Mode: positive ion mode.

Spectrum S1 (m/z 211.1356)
95.050 13 C6H7O+
105.036 45 C7H5O+
105.075 12
111.082 11 C7H11O+
149.062 100 C9H9O2+
149.130 14
150.067 23
193.126 19 C12H17O2+
195.141 11
211.138 23
Annotation: Ion formula probably C12H19O3+. (p = 0.80). Observed at 4.4 min.

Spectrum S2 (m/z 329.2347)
109.103 20 C8H13+
149.063 58
157.125 49 C9H17O2+
193.127 19
211.133 43 C12H19O3+
275.203 20 C18H27O2+
293.212 100 C18H29O3+
294.214 33
311.224 68 C18H31O4+
312.227 25
Annotation: Ion C18H33O5+, likely [M+H]+ of C18H32O5; structure open. (p = 0.77). Observed at 4.4 min.

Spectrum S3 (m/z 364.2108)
99.047 13
137.097 17 C9H13O+
169.126 14
173.115 15
273.193 15
291.197 18
327.213 17
327.245 16
346.199 13 C18H29NNaO4+
364.211 100 C18H31NNaO5+ precursor
Annotation: Ion C18H31NNaO5+, likely [M+Na]+ of C18H31NO5; structure open. This ion alone may not settle the call. (p = 0.71). Observed at 4.5 min.

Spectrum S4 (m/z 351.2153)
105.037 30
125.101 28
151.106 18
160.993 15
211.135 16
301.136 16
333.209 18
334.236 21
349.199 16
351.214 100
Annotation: Ion formula probably C18H32NaO5+. This ion alone may not settle the call. Much of the strong signal is not assigned to this ion. Observed at 4.5 min.

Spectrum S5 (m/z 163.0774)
85.030 24 C4H5O2+
105.036 100 C7H5O+
106.045 15
121.052 25
139.984 30
163.079 90 C10H11O2+ precursor
Annotation: Ion formula C10H11O2+; adduct and structure open. This scan alone may not settle the call. (p = 0.98). Observed at 4.5 min.
Possible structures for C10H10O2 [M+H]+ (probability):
Allyl benzoate, C=CCOC(=O)c1ccccc1 43%
Benzoylacetone, CC(=O)CC(=O)c1ccccc1 16%
none of these 41%

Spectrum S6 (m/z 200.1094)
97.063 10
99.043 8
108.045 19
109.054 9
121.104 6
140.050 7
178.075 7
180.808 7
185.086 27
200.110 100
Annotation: Ion formula probably C13H14NO+. This scan alone may not settle the call. Observed at 4.5 min.

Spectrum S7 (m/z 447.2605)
125.101 31
133.066 44 C9H9O+
139.112 28 C9H15O+
171.103 33 C9H15O3+
227.129 63 C12H19O4+
241.145 39 C13H21O4+
245.142 68 C12H21O5+
259.155 82 C13H23O5+
411.241 49 C22H35O7+
429.249 100 C22H37O8+
Annotation: Ion formula probably C22H39O9+. Observed at 4.5 min.

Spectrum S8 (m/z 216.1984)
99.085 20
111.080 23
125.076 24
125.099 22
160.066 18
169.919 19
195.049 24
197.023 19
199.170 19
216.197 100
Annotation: Ion formula probably C12H26NO2+. This scan alone may not settle the call. Much of the strong signal is not assigned to this ion. Observed at 4.6 min.

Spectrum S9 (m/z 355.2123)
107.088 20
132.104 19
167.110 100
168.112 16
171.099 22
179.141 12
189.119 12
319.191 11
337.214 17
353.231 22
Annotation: Ion formula probably C19H31O6+. This scan alone may not settle the call. Observed at 4.7 min.

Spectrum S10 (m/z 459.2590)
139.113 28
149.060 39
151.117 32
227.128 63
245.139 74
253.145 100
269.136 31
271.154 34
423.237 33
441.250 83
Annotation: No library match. Formula: undetermined. Neutral losses: H2O to 441.250, 2 H2O to 423.237. Observed at 4.8 min.

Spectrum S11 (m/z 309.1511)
133.067 8 C9H9O+
137.063 10
161.062 7 C10H9O2+
162.068 16
185.098 8 C13H13O+
187.077 7 C12H11O2+
235.076 14 C16H11O2+
275.198 8
293.214 13
309.151 100 C20H21O3+ precursor
Annotation: Ion C20H21O3+, likely [M+H]+ of C20H20O3; structure open. This scan alone may not settle the call. (p = 0.82). Observed at 4.8 min.

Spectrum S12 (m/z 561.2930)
123.086 31
125.097 32 C8H13O+
227.127 100
229.146 36
245.140 36
337.105 43
387.207 48
509.304 32
529.299 42
541.296 32
Annotation: Ion formula probably C27H41N6O5S+. The call may need more than this one scan. (p = 0.57). Observed at 4.8 min.

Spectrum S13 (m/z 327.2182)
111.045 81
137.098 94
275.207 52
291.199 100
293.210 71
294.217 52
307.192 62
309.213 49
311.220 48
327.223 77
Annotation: Ion formula probably C18H31O5+. Observed at 4.8 min.

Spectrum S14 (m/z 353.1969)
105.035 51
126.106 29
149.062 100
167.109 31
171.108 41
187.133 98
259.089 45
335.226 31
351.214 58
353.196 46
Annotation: Ion formula probably C17H30NaO6+. This ion alone may not settle the call. Observed at 4.8 min.

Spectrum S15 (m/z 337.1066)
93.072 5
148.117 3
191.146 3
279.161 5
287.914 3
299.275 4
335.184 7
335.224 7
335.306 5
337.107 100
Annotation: Ion formula C18H18NaO5+; adduct and structure open. This ion alone may not settle the call. Observed at 4.9 min.

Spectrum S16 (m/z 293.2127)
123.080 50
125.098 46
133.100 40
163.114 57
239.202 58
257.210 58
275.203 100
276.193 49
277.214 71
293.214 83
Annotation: Ion formula probably C18H29O3+. Observed at 4.9 min.

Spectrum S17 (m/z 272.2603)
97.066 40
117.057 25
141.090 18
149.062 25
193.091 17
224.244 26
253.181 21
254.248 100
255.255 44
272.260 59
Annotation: Ion formula C16H34NO2+; adduct and structure open. Much of the strong signal is not assigned to this ion. Observed at 5.0 min.

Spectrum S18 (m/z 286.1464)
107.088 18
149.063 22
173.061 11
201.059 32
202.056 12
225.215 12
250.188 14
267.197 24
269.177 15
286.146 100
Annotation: Ion formula probably C17H20NO3+. Observed at 5.0 min.

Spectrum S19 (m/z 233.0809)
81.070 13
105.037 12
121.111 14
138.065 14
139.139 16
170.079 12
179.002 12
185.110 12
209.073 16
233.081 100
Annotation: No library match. Formula: undetermined. Observed at 5.0 min.

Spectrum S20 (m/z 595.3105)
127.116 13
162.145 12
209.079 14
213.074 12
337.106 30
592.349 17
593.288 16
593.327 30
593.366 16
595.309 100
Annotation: Ion formula probably C29H48NaO11+. This ion alone may not settle the call. Observed at 5.1 min.

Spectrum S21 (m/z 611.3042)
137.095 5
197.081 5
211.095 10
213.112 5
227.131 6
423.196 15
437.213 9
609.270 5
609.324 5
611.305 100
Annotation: Ion formula C29H48NaO12+; adduct and structure open. This ion alone may not settle the call. Observed at 5.1 min.

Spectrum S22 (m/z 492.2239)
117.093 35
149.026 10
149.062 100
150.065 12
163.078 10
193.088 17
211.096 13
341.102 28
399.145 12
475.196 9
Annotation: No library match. Candidate ion formulas, none certain: C21H38N3O6S2+ (score 0.15, explains 89%). Small ions: 117.093 C6H13O2+. Observed at 5.1 min.

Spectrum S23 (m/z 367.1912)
152.997 11 C3H6O5P+
162.981 16 C4H4O5P+
180.992 100 C4H6O6P+
199.002 19 C4H8O7P+
237.057 13
255.066 16 C8H16O7P+
311.128 17 C12H24O7P+
312.133 9
365.138 35
365.241 12
Annotation: Ion formula probably C16H32O7P+. (p = 0.60). Observed at 5.2 min.
Possible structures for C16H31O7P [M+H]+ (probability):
CCCCOC(=O)CC(C(=O)O)P(=O)(OCCCC)OCCCC (in silico) 11%
diethyl 2-dibutoxyphosphorylbutanedioate, CCCCOP(=O)(OCCCC)C(CC(=O)OCC)C(=O)OCC 5%
none of these 84%

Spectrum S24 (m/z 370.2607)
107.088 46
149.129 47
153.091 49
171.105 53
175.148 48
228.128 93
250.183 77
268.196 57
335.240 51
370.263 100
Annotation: Ion formula probably C20H36NO5+. Observed at 5.2 min.

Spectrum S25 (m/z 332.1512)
105.035 11 C7H5O+
107.086 6 C8H11+
149.062 100 C9H9O2+
150.065 13
195.139 5 C12H19O2+
277.218 11
279.230 10
280.237 6
295.229 9
297.243 5
Annotation: Ion formula probably C18H22NO5+. (p = 0.78). Observed at 5.3 min.

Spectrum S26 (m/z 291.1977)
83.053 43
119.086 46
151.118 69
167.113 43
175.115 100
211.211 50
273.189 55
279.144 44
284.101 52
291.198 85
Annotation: Ion formula probably C18H27O3+. Much of the strong signal is not assigned to this ion. Observed at 5.3 min.

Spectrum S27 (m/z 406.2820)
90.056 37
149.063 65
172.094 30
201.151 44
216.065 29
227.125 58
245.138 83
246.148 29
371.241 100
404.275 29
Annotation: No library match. Formula: undetermined. Small ions: 90.056 C3H8NO2+. Observed at 5.6 min.

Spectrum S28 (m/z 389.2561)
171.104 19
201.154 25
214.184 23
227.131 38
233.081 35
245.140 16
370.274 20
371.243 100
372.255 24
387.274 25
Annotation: Ion formula C20H37O7+; adduct and structure open. This scan alone may not settle the call. Observed at 5.6 min.

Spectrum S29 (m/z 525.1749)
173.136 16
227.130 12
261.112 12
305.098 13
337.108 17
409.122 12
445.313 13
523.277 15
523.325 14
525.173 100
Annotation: Ion formula probably C26H30NaO10+. This ion alone may not settle the call. Observed at 5.6 min.

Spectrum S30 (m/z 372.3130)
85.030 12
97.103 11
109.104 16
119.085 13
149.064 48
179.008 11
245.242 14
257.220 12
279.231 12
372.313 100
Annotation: Ion formula probably C21H42NO4+. The call may need more than this one scan. Observed at 5.6 min.

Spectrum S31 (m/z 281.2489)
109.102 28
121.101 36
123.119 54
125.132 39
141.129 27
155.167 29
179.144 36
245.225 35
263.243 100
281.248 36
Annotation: Ion formula C18H33O2+; adduct and structure open. Observed at 5.7 min.

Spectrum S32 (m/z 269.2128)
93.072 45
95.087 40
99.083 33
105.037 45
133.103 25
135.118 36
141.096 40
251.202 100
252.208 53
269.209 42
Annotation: Ion formula probably C16H29O3+. Much of the strong signal is not assigned to this ion. Observed at 5.7 min.

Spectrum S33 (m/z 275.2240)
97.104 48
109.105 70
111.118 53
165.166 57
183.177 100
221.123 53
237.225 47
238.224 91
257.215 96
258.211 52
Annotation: Tentatively the lipid MG 12:0 (C15H30O4, [M+H]+). Much of the strong signal is not assigned to this ion. Observed at 5.7 min.

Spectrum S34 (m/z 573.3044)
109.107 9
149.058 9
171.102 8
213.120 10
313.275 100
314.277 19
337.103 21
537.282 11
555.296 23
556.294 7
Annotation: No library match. Formula: undetermined. Neutral losses: H2O to 555.296, 2 H2O to 537.282. Observed at 5.8 min.

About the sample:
Sample origin: Homo sapiens
Acquired on: maXis
Preparation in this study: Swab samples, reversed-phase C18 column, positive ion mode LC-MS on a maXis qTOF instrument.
Method: C18 column, positive mode, maXis
Material: swab, ear
Study: Surferbiome Morocco
Repository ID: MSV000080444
